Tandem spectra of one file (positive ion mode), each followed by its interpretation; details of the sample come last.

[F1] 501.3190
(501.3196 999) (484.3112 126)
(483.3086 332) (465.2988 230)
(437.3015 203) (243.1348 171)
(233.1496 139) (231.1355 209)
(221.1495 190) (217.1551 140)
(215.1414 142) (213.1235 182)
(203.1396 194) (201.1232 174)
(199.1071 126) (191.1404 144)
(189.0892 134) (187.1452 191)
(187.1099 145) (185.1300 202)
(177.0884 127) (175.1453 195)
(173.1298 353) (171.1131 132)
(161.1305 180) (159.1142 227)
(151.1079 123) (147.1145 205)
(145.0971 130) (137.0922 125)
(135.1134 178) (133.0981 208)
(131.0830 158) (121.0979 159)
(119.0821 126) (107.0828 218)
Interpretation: Tentative composition C30H45O6+. Some main peaks are unassigned, so the spectrum may be mixed. Retention 4.5 min.

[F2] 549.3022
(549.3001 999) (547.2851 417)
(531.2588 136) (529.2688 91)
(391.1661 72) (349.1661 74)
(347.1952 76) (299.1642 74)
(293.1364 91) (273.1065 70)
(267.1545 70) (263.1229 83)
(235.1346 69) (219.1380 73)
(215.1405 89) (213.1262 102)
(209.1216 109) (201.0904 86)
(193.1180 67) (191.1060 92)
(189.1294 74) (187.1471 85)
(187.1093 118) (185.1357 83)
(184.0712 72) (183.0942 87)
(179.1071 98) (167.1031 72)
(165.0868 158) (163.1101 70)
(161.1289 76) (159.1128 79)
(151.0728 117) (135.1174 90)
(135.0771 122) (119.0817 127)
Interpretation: Tentative composition C28H46NaO9+. Retention 4.4 min.

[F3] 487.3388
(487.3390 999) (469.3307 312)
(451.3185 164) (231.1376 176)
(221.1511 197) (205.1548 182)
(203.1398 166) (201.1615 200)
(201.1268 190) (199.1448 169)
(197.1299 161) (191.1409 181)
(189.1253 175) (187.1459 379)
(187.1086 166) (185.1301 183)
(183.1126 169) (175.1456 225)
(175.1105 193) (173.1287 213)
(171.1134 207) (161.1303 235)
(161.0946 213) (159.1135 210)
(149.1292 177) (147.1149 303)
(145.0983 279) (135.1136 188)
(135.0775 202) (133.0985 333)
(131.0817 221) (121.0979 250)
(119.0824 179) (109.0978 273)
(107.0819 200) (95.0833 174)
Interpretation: Composition C30H47O5+; not identified further. A better scan would help confirm this. Some main peaks are unassigned, so the spectrum may be mixed. Retention 4.4 min.

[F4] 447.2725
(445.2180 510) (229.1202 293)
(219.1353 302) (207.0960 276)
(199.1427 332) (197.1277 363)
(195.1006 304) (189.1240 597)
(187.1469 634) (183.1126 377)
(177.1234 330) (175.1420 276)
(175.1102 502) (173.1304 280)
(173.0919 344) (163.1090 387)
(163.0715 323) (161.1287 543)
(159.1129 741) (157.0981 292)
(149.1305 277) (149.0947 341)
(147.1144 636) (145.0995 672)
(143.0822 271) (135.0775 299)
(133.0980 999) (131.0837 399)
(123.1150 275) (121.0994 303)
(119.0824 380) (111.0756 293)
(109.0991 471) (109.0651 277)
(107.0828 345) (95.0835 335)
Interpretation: Tentative composition C26H39O6+. Some main peaks are unassigned, so the spectrum may be mixed. Retention 4.4 min.

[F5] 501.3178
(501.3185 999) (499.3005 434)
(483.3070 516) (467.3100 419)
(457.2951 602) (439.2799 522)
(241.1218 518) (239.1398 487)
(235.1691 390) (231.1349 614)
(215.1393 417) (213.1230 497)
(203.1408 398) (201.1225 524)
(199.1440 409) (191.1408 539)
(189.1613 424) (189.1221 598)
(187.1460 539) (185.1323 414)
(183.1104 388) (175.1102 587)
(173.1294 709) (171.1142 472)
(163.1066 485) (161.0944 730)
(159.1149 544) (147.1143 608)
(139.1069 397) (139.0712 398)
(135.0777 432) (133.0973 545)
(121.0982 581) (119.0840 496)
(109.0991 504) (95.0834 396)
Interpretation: Tentative composition C30H45O6+. A better scan would help confirm this. Some main peaks are unassigned, so the spectrum may be mixed. Retention 4.4 min.

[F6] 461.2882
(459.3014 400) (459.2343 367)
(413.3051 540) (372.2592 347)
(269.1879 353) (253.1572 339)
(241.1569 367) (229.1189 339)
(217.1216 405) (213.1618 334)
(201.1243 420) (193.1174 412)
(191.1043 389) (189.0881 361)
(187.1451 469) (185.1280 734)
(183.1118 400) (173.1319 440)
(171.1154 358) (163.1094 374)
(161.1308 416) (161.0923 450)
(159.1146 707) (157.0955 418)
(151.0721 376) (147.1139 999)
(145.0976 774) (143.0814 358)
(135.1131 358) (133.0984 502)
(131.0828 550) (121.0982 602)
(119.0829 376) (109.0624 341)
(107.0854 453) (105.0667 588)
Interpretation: Tentative composition C27H41O6+. Some main peaks are unassigned, so the spectrum may be mixed. Retention 4.5 min.

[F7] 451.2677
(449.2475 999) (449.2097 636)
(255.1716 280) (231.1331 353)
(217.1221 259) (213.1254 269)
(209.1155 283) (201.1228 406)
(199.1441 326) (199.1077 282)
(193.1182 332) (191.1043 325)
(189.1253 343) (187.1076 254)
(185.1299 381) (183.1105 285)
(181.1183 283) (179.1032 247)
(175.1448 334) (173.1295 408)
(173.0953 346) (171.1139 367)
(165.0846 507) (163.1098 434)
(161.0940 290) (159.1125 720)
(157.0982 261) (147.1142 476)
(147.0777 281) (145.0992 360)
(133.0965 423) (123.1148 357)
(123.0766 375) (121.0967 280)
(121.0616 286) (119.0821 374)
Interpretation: No confident formula. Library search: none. Retention 4.4 min.

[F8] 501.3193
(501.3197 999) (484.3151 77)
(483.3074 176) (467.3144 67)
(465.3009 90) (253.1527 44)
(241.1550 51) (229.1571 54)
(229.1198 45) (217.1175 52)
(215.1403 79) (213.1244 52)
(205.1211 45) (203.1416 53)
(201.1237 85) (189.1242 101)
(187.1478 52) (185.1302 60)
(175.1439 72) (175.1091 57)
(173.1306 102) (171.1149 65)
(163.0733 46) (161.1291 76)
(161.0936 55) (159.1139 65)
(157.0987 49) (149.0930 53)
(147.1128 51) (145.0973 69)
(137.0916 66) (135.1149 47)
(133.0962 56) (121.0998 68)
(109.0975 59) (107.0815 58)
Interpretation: Tentative composition C28H46NaO6+. Retention 4.5 min.
Assigned peaks: 149.0930 = C8H14NaO+; 161.0936 = C9H14NaO+; 163.0733 = C8H12NaO2+; 175.1091 = C10H16NaO+; 187.1478 = C14H19+; 189.1242 = C11H18NaO+; 205.1211 = C13H17O2+; 213.1244 = C13H18NaO+; 215.1403 = C13H20NaO+; 229.1198 = C13H18NaO2+; 229.1571 = C14H22NaO+; 241.1550 = C15H22NaO+; 483.3074 = C28H44NaO5+ (loss of H2O); 484.3151 = C28H45NaO5+•; 501.3197 = precursor

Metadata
Organism or sample type: Atta texana
Mass spectrometer: maXis
Sample: method: C18 reversed phase LC, maXis Q-TOF, ESI positive; setting: fungus garden layer D; material: fungus garden; extract: dichloromethane-methanol (2:1)
Dataset: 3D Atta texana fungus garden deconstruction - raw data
